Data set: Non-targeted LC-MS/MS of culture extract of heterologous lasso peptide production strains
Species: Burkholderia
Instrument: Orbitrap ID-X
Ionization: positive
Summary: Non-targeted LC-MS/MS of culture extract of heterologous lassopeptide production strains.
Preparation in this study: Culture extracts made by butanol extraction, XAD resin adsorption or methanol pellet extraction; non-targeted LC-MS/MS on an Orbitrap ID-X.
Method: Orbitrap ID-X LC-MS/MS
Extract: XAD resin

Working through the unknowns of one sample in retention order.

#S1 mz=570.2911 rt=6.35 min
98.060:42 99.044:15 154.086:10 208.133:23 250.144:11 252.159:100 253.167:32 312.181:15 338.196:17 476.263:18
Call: C28H44NO11+; most likely C28H43NO11 as [M+H]+. No structure assigned. Confidence 0.80.
Peaks: 476.263 C26H38NO7+ (loss of C2H6O4); 338.196 C18H28NO5+; 312.181 C16H26NO5+; 253.167 C14H23NO3+•; 252.159 C14H22NO3+; 250.144 C14H20NO3+; 208.133 C12H18NO2+; 154.086 C8H12NO2+; 99.044 C5H7O2+; 98.060 C5H8NO+

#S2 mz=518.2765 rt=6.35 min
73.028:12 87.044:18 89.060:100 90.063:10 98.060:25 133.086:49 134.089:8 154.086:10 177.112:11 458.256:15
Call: C28H40NO8+; most likely C28H39NO8 as [M+H]+. No structure assigned. Confidence 0.79.
Peaks: 458.256 C26H36NO6+ (loss of C2H4O2); 154.086 C8H12NO2+; 98.060 C5H8NO+; 87.044 C4H7O2+; 73.028 C3H5O2+

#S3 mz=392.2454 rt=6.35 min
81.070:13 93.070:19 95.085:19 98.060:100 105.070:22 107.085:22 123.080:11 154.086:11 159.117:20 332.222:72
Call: C22H34NO5+; most likely C22H33NO5 as [M+H]+. No structure assigned. Confidence 0.81.
Peaks: 332.222 C20H30NO3+ (loss of C2H4O2); 159.117 C12H15+; 154.086 C8H12NO2+; 123.080 C8H11O+; 107.085 C8H11+; 105.070 C8H9+; 98.060 C5H8NO+; 95.085 C7H11+; 93.070 C7H9+; 81.070 C6H9+

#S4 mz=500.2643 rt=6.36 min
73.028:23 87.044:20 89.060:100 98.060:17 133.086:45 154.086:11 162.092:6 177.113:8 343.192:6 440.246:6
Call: Tentative formulas, best first: C28H38NO7+ (score 0.58, explains 90%). Under C28H38NO7+: peaks explained: 343.192 C21H27O4+, 162.092 C10H12NO+, 154.086 C8H12NO2+, 87.044 C4H7O2+, 73.028 C3H5O2+. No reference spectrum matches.

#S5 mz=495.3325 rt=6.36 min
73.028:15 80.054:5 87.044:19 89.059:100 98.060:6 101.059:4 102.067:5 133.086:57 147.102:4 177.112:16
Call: Tentative formulas, best first: C28H47O7+ (score 0.81, explains 85%). Under C28H47O7+: peaks explained: 101.059 C5H9O2+, 87.044 C4H7O2+, 73.028 C3H5O2+. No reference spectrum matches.

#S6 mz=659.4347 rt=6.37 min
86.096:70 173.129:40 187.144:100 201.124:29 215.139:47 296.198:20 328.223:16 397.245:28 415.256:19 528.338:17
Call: By mass alone: 173.129 C8H17N2O2+, 86.096 C5H12N+. Tentative formulas, best first: C31H59N6O9+ (score 0.35, explains 100%). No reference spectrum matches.

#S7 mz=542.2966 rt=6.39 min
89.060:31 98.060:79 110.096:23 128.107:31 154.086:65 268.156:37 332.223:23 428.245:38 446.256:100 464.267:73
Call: [M+H]+ of C27H43NO10; a weak lead is CC(=O)OC(C)C=CC(=O)NC1CC(C)C(CC=C(C)C=CC2OC(C)(O)C(O)C(O)(CO)C2O)OC1C or something close to it. Confidence 0.51.
Peaks: 446.256 C25H36NO6+ (loss of C2H8O4); 428.245 C25H34NO5+ (loss of C2H10O5); 332.223 C20H30NO3+; 154.086 C8H12NO2+; 128.107 C7H14NO+; 110.096 C7H12N+; 98.060 C5H8NO+; 89.060 C4H9O2+
Structure candidates for C27H43NO10 [M+H]+, most likely first: CC(=O)OC(C)C=CC(=O)NC1CC(C)C(CC=C(C)C=CC2OC(C)(O)C(O)C(O)(CO)C2O)OC1C, p=0.19; none of these, p=0.81

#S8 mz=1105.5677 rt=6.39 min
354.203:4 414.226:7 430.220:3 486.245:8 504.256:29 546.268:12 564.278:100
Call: Composition C54H86N2NaO20+; not identified further. Another ion of the same compound would help confirm this. Much of the strong signal is not assigned to this ion.

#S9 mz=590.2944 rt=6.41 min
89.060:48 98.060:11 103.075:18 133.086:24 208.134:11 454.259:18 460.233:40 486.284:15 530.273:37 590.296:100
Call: C29H45NNaO10+; most likely C29H45NO10 as [M+Na]+. No structure assigned. Another ion of the same compound would help confirm this. Confidence 0.74.
Peaks: 590.296 C29H45NNaO10+ (precursor); 530.273 C27H41NNaO8+ (loss of C2H4O2); 454.259 C27H36NO5+ (loss of C2H9NaO5); 208.134 C12H18NO2+; 103.075 C5H11O2+; 98.060 C5H8NO+; 89.060 C4H9O2+

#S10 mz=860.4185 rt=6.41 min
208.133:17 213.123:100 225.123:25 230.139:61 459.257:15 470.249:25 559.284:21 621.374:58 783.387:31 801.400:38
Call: No confident formula. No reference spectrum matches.

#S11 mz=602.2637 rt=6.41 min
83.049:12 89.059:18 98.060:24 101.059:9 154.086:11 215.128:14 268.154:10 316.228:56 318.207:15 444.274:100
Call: Best ion formula, uncertain: C28H44NO11S+. Confidence 0.89.
Peaks: 444.274 C26H38NO5+ (loss of C2H6O6S); 318.207 C19H28NO3+; 316.228 C20H30NO2+; 268.154 C14H22NO4+; 215.128 C11H19O4+; 154.086 C8H12NO2+; 101.059 C5H9O2+; 98.060 C5H8NO+; 89.059 C4H9O2+; 83.049 C5H7O+

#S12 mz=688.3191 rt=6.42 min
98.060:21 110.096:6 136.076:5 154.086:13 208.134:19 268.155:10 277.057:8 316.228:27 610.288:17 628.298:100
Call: Best ion formula, uncertain: C31H47N5NaO11+. Another ion of the same compound would help confirm this. Confidence 0.70.
Peaks: 316.228 C20H30NO2+; 208.134 C12H18NO2+; 154.086 C8H12NO2+; 136.076 C8H10NO+; 110.096 C7H12N+; 98.060 C5H8NO+

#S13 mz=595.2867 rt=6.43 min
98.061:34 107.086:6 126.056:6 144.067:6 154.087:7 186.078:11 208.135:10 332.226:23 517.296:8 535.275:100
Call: By mass alone: 107.086 C8H11+, 98.061 C5H8NO+. No confident formula. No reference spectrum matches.

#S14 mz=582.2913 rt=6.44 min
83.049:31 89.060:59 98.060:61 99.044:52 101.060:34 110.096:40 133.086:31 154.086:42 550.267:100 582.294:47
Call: Best ion formula, uncertain: C29H44NO11+. Confidence 0.57.
Peaks: 582.294 C29H44NO11+ (precursor); 550.267 C28H40NO10+ (loss of CH4O); 154.086 C8H12NO2+; 110.096 C7H12N+; 101.060 C5H9O2+; 99.044 C5H7O2+; 98.060 C5H8NO+; 89.060 C4H9O2+; 83.049 C5H7O+

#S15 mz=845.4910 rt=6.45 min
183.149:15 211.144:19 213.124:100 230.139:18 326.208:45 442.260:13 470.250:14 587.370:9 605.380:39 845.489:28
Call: No confident formula. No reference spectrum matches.

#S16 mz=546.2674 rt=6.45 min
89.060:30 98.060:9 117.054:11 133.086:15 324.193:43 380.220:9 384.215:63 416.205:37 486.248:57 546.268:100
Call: C27H41NNaO9+; most likely C27H41NO9 as [M+Na]+. No structure assigned. Confidence 0.74.
Peaks: 546.268 C27H41NNaO9+ (precursor); 416.205 C21H31NNaO6+ (loss of C6H10O3); 384.215 C21H31NNaO4+ (loss of C6H10O5); 380.220 C22H31NNaO3+ (loss of C5H10O6); 324.193 C19H27NNaO2+; 117.054 C5H9O3+; 98.060 C5H8NO+; 89.060 C4H9O2+
Structure candidates for C27H41NO9 [M+Na]+, most likely first: CC(=O)OC(C)C=CC(=O)NC1CC(C)C(CC=C(C)C=CC2OC(C)(O)C(O)C3(CO3)C2O)OC1C, p=0.44; none of these, p=0.56

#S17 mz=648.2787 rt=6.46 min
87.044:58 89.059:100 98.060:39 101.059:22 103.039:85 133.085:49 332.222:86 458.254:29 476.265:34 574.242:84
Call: By mass alone: 103.039 C4H7O3+, 89.059 C4H9O2+, 87.044 C4H7O2+. Tentative formulas, best first: C29H47NO13P+ (score 0.20, explains 98%). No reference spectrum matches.

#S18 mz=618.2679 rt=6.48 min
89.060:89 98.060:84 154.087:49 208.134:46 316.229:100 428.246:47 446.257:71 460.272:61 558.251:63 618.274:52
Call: By mass alone: 154.087 C8H12NO2+, 98.060 C5H8NO+, 89.060 C4H9O2+. No confident formula. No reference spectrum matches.

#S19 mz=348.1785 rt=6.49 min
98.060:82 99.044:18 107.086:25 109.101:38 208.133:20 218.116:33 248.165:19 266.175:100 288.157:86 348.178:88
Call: Best ion formula, uncertain: C17H27NNaO5+. Confidence 0.57.
Peaks: 348.178 C17H27NNaO5+ (precursor); 288.157 C15H23NNaO3+ (loss of C2H4O2); 266.175 C15H24NO3+ (loss of C2H3NaO2); 248.165 C15H22NO2+ (loss of C2H5NaO3); 218.116 C11H17NNaO2+ (loss of C6H10O3); 208.133 C12H18NO2+ (loss of C5H9NaO3); 109.101 C8H13+; 107.086 C8H11+; 99.044 C5H7O2+; 98.060 C5H8NO+

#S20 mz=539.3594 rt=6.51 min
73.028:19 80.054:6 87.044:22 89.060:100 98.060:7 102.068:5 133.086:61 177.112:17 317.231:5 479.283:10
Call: By mass alone: 98.060 C5H8NO+, 89.060 C4H9O2+, 87.044 C4H7O2+, 73.028 C3H5O2+. No confident formula. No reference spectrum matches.

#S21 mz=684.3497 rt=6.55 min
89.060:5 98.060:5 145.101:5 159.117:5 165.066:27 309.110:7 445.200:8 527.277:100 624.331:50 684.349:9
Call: By mass alone: 98.060 C5H8NO+. Tentative formulas, best first: C36H50N3O10+ (score 0.10, explains 97%). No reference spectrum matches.

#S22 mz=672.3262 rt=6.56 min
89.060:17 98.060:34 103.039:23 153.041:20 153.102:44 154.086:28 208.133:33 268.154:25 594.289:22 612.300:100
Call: By mass alone: 154.086 C8H12NO2+, 153.102 C8H13N2O+, 103.039 C4H7O3+, 98.060 C5H8NO+, 89.060 C4H9O2+. No confident formula. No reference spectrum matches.

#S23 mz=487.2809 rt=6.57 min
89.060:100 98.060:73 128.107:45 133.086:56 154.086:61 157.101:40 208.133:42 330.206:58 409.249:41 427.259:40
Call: C27H39N2O6+; most likely C27H38N2O6 as [M+H]+. No structure assigned. Confidence 0.70.
Peaks: 427.259 C25H35N2O4+ (loss of C2H4O2); 409.249 C25H33N2O3+ (loss of C2H6O3); 330.206 C20H28NO3+ (loss of C7H11NO3); 208.133 C12H18NO2+; 157.101 C12H13+; 154.086 C8H12NO2+; 128.107 C7H14NO+; 98.060 C5H8NO+

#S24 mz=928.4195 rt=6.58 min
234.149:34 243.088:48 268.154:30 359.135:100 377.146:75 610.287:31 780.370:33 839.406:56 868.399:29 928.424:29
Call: Precursor loses C2H4O2 to 868.399. No confident formula. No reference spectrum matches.

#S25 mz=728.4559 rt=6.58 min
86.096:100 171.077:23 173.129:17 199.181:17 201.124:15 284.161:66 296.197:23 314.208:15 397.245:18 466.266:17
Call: By mass alone: 173.129 C8H17N2O2+, 171.077 C7H11N2O3+, 86.096 C5H12N+. No confident formula. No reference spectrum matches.

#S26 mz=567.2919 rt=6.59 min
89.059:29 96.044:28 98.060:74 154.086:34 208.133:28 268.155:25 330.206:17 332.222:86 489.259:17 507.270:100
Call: Best ion formula, uncertain: C28H43N2O10+. A better scan would help confirm this. Confidence 0.71.
Peaks: 507.270 C26H39N2O8+ (loss of C2H4O2); 489.259 C26H37N2O7+ (loss of C2H6O3); 332.222 C20H30NO3+; 330.206 C20H28NO3+; 268.155 C14H22NO4+; 208.133 C12H18NO2+; 154.086 C8H12NO2+; 98.060 C5H8NO+; 96.044 C5H6NO+; 89.059 C4H9O2+

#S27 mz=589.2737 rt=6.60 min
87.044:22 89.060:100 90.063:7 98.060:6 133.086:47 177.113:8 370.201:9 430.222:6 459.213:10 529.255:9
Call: Best ion formula, uncertain: C28H42N2NaO10+. Another ion of the same compound would help confirm this. Confidence 0.68.
Peaks: 177.113 C8H17O4+; 98.060 C5H8NO+; 89.060 C4H9O2+; 87.044 C4H7O2+

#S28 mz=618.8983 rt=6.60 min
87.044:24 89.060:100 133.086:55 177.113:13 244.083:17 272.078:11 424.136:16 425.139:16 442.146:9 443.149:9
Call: By mass alone: 89.060 C4H9O2+, 87.044 C4H7O2+. No confident formula. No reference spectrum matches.

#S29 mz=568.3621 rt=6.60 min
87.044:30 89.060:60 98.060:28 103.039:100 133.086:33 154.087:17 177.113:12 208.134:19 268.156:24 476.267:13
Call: By mass alone: 154.087 C8H12NO2+, 103.039 C4H7O3+, 98.060 C5H8NO+, 89.060 C4H9O2+, 87.044 C4H7O2+. No confident formula. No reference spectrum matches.

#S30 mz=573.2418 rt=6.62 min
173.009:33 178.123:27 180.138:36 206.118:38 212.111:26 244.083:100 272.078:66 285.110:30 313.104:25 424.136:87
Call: No confident formula. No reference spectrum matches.
